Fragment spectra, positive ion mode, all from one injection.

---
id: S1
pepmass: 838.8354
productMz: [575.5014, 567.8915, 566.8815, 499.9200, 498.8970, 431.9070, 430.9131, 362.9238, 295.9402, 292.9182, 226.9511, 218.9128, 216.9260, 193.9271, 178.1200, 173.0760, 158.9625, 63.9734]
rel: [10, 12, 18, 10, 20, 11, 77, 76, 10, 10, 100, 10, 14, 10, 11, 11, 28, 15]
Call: Likely salt cluster ion: C12H12O24Na13+. A better scan would help confirm this. Eluted at 793 s.

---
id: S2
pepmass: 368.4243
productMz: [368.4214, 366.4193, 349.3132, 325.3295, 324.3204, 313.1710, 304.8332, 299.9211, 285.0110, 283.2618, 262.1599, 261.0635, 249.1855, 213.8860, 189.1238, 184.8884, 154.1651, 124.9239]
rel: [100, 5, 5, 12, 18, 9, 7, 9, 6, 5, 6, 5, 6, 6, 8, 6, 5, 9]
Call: Ion formula probably C25H54N+. A better scan would help confirm this. Eluted at 794 s.

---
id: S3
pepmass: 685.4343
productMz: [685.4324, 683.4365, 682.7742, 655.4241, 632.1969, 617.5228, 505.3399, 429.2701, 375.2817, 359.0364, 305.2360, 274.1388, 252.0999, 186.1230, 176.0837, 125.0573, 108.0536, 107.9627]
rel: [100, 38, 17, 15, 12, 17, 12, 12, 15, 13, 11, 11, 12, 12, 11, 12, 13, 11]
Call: The ion is C42H63NaO4P+. Another ion of the same compound would help confirm this. Eluted at 777 s.

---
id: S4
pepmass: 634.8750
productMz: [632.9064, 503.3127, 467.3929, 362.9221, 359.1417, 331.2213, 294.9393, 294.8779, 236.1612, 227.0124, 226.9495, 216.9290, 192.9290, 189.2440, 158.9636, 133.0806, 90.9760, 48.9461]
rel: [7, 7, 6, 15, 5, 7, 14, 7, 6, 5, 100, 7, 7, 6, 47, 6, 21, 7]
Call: Likely inorganic or metal-containing ion. Eluted at 793 s.

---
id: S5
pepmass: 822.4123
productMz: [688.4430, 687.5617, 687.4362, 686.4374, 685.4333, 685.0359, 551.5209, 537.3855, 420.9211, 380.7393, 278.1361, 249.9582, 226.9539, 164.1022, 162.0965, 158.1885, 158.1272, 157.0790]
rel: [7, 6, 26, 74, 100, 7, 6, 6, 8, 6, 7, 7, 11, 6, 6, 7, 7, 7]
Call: Fragments with one fitting formula: 158.1885 C10H24N+, 158.1272 C7H16N3O+. Formula: undetermined. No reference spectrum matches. Eluted at 786 s.

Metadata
Source: Pseudomonas aeruginosa
Mass spectrometer: maXis
Preparation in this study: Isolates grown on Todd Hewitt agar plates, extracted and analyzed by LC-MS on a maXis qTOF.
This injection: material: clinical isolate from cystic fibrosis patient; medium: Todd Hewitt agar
Dataset: CF Strains Todd Hewitt Agar
